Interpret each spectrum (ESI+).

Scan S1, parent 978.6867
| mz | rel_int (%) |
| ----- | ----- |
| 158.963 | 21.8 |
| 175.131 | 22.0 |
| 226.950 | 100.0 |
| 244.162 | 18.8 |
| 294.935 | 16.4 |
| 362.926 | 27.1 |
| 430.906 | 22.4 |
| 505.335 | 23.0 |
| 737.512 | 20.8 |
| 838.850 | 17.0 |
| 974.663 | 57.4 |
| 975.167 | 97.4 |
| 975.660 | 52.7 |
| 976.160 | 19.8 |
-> Tentative composition C55H96NO13+. Much of the strong signal is not assigned to this ion. RT 10.0 min.

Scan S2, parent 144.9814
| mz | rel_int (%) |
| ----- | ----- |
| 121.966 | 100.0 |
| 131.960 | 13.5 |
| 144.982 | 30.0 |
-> Reads as inorganic or metal-containing ion. RT 10.0 min.

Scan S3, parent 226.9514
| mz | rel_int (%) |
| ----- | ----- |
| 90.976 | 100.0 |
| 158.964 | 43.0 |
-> Reads as inorganic or metal-containing ion. RT 10.4 min.

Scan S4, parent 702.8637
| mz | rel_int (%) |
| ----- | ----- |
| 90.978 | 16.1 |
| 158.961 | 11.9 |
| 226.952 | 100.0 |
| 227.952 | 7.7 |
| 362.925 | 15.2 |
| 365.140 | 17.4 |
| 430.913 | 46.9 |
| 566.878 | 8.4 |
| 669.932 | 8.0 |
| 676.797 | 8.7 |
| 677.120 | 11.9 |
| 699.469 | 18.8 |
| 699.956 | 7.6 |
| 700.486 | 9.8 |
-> Likely salt cluster ion: C10H6O16F6Na9+. A better scan would help confirm this. RT 10.1 min.

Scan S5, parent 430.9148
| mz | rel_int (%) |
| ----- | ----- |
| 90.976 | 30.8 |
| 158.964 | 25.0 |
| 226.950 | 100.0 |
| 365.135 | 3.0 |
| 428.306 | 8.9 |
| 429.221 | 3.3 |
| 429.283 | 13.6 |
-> Reads as inorganic or metal-containing ion. RT 9.6 min.

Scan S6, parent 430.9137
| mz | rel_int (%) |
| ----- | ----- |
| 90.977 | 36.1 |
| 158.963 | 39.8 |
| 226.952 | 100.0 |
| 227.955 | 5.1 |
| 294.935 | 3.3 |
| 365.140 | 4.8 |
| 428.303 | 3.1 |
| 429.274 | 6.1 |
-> Reads as inorganic or metal-containing ion. RT 10.3 min.

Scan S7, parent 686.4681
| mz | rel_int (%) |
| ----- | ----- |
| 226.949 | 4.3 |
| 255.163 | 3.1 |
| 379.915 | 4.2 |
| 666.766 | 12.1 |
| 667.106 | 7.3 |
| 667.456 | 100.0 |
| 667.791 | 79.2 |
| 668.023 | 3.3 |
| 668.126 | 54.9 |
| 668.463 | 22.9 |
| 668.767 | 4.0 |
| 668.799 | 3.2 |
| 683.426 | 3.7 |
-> Tentative composition C34H64N5O9+. A better scan would help confirm this. RT 10.0 min.

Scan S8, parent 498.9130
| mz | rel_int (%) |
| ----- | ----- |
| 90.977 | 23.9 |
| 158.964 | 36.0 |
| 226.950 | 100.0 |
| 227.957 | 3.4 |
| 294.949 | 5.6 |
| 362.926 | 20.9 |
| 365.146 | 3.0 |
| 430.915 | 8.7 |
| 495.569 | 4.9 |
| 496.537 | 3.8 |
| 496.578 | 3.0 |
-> Reads as inorganic or metal-containing ion. RT 10.5 min.

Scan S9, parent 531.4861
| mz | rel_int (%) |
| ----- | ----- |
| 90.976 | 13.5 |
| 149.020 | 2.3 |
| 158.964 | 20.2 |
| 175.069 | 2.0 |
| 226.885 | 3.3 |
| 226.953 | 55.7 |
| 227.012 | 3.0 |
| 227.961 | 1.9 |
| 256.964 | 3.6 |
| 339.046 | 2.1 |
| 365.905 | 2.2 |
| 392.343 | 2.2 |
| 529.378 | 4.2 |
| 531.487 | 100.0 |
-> Tentative composition C32H64N2NaO2+. Another ion of the same compound would help confirm this. RT 9.7 min.

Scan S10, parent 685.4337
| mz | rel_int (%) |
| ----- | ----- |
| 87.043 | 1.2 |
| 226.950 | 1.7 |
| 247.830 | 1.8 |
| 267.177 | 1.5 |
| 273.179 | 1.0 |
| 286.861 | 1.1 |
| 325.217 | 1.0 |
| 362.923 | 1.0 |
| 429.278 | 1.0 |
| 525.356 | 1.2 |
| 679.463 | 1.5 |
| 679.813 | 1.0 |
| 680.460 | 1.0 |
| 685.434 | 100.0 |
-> Tentative composition C42H63NaO4P+. Another ion of the same compound would help confirm this. RT 10.2 min.

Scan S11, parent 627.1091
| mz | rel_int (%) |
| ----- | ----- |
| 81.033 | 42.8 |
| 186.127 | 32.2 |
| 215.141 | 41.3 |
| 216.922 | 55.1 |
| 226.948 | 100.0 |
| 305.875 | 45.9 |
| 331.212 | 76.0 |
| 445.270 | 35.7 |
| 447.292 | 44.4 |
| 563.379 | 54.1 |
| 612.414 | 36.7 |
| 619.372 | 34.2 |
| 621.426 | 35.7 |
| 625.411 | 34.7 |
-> Tentative composition C20H29N4O15P2+. Much of the strong signal is not assigned to this ion. RT 9.4 min.

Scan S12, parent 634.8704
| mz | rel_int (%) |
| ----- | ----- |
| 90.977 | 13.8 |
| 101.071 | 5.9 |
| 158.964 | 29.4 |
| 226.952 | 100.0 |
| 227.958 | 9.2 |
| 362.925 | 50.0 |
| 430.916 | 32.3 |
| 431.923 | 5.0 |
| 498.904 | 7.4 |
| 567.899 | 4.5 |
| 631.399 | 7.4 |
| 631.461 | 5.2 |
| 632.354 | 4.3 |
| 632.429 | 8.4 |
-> Reads as inorganic or metal-containing ion. RT 10.1 min.

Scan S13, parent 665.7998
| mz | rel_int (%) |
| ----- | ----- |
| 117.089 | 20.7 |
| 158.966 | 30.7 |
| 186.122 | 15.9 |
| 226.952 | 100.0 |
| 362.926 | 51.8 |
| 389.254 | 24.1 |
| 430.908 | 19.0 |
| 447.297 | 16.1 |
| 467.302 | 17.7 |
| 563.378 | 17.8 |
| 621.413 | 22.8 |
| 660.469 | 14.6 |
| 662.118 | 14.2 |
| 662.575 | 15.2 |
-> Reads as inorganic or metal-containing ion. A better scan would help confirm this. RT 9.9 min.

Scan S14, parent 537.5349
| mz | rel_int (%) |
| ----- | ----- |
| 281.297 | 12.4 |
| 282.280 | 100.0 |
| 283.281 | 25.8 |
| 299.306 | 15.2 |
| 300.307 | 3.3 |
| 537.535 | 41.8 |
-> Tentatively N-[2-(hexadecanoylamino)ethyl]hexadecanamide, CCCCCCCCCCCCCCCC(=O)NCCNC(=O)CCCCCCCCCCCCCCC or a related isomer (C34H68N2O2, [M+H]+). A better scan would help confirm this. RT 10.4 min.
Assigned peaks: 282.280 C18H36NO+ | 299.306 C18H39N2O+ | 537.535 C34H69N2O2+ precursor
Possible structures for C34H68N2O2 [M+H]+ (probability): N-[2-(hexadecanoylamino)ethyl]hexadecanamide, CCCCCCCCCCCCCCCC(=O)NCCNC(=O)CCCCCCCCCCCCCCC (70%) | none of these (30%)

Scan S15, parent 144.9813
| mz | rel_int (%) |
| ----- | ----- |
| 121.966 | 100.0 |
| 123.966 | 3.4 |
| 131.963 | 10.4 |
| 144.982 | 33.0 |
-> Reads as inorganic or metal-containing ion. RT 9.5 min.

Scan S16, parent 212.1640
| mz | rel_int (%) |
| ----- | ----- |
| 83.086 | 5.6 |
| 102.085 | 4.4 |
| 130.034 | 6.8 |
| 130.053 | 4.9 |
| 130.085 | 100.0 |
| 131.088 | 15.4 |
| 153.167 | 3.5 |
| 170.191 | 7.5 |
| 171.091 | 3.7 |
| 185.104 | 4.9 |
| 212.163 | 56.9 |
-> C12H22NO2+; most likely C12H21NO2 as [M+H]+. No structure assigned. A better scan would help confirm this. RT 10.1 min.
Assigned peaks: 83.086 C6H11+ | 130.085 C6H12NO2+ | 212.163 C12H22NO2+ precursor

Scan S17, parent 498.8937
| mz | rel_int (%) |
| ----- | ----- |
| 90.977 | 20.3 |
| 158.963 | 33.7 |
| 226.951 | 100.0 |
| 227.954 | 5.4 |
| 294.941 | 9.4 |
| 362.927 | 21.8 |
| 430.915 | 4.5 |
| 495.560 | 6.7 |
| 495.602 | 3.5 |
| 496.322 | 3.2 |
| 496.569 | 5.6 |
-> Reads as inorganic or metal-containing ion. RT 10.4 min.

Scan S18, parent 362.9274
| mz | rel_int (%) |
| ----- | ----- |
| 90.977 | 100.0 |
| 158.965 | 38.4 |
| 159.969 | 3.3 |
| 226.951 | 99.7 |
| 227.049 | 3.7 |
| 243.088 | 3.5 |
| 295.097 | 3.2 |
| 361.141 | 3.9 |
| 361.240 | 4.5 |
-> Reads as inorganic or metal-containing ion. RT 10.1 min.

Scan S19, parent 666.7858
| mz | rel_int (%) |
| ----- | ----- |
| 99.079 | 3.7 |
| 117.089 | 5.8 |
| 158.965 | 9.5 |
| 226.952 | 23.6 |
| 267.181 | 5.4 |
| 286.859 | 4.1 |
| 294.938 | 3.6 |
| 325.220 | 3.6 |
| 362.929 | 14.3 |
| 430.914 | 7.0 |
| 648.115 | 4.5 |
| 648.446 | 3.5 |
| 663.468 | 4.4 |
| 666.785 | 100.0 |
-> Reads as inorganic or metal-containing ion. RT 9.9 min.

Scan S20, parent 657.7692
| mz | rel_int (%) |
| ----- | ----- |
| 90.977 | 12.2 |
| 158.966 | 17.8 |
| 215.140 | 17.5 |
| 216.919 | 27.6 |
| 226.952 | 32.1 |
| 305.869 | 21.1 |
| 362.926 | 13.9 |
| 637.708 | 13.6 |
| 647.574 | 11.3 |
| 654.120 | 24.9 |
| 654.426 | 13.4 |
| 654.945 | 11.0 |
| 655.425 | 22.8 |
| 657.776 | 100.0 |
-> Reads as inorganic or metal-containing ion. RT 9.8 min.

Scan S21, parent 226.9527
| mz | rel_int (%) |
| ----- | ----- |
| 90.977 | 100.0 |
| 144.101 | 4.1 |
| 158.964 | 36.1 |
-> Likely salt cluster ion: C3HO4F3Na3+. RT 9.9 min.

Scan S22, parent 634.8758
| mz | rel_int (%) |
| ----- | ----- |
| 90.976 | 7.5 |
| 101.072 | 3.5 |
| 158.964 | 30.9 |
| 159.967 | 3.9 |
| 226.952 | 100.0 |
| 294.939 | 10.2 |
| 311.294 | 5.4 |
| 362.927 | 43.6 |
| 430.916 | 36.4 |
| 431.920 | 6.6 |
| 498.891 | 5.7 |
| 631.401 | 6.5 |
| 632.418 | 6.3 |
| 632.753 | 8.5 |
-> Reads as inorganic or metal-containing ion. RT 10.5 min.

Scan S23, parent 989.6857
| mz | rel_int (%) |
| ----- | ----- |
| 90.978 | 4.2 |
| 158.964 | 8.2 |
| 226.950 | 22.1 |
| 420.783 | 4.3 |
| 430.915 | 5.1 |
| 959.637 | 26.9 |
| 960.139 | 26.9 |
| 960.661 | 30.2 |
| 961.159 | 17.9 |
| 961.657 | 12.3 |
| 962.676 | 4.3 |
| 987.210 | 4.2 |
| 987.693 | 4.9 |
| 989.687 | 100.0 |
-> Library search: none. No formula scored well. Neutral losses: HCN to 962.676, C2H4 to 961.657. RT 9.9 min.

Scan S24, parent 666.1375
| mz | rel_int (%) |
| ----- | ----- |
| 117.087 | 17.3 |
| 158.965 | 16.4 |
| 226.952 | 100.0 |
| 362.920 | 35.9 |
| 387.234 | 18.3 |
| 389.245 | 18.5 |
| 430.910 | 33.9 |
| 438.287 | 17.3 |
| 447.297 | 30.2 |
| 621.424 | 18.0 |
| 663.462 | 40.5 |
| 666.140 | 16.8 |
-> Reads as inorganic or metal-containing ion. A better scan would help confirm this. RT 9.9 min.

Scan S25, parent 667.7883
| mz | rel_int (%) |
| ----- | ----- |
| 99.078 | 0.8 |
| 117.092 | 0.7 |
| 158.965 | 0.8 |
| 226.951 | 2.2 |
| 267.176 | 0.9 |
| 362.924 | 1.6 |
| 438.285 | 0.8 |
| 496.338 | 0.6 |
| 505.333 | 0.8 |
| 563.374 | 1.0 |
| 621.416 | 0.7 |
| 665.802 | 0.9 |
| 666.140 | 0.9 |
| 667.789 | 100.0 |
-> Reads as inorganic or metal-containing ion. A better scan would help confirm this. RT 9.9 min.

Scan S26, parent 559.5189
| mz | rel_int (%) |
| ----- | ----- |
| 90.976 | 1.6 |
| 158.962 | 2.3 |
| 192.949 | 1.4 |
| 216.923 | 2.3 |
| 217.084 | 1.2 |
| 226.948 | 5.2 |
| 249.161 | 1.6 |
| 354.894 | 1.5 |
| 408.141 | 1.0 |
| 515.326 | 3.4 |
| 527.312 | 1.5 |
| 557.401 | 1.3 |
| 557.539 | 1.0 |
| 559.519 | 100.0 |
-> Composition C34H68N2NaO2+; not identified further. Another ion of the same compound would help confirm this. RT 10.4 min.

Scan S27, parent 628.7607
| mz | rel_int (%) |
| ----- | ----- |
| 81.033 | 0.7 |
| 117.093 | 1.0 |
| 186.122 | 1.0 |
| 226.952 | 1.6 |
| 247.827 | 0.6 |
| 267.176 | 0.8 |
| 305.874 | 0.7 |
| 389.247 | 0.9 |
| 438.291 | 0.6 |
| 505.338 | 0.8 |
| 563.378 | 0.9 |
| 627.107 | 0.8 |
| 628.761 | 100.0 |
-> Reads as inorganic or metal-containing ion. A better scan would help confirm this. RT 9.5 min.

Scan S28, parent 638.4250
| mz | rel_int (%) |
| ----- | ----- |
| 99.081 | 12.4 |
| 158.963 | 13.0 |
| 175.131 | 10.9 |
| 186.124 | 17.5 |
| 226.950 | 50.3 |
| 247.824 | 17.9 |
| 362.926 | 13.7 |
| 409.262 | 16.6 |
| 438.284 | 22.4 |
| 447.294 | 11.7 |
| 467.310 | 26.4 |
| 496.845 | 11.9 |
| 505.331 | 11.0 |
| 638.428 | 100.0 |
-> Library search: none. No formula scored well. By mass alone: 99.081 C6H11O+. RT 9.7 min.

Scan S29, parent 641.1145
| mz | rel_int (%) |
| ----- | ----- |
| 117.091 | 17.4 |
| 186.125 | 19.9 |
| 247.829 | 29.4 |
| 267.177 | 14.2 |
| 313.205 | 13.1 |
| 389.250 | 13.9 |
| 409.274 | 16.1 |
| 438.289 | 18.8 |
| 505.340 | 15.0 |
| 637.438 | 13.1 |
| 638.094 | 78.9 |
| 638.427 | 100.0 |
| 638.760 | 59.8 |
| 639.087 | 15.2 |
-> Tentative composition C30H25O16+. A better scan would help confirm this. Much of the strong signal is not assigned to this ion. RT 9.7 min.

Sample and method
Organism or sample type: Homo sapiens
Instrument: maXis
Study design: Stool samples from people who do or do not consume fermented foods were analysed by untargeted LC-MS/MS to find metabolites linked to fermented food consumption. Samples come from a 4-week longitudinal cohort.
Sample: material: feces
Dataset: Danone fermentation study
